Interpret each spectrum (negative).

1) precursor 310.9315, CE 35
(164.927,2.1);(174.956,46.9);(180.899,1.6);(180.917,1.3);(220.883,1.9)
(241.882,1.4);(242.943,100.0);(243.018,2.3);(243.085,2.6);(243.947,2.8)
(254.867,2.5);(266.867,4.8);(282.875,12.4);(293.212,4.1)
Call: Likely inorganic or metal-containing ion.

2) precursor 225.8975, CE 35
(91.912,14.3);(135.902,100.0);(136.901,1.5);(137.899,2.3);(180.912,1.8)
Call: Likely inorganic or metal-containing ion.

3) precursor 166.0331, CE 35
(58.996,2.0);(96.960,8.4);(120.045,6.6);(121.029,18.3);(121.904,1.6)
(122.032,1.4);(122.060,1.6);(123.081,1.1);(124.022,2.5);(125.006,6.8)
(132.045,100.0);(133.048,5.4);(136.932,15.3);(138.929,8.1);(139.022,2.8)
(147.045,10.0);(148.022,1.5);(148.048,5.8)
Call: Ion C8H8NOS-, likely [M-H]- of C8H9NOS; structure open.
Fragment ions: 120.045 C7H6NO- (loss of CH2S) | 125.006 C6H5OS- (loss of C2H3N) | 132.045 C8H6NO- (loss of H2S)
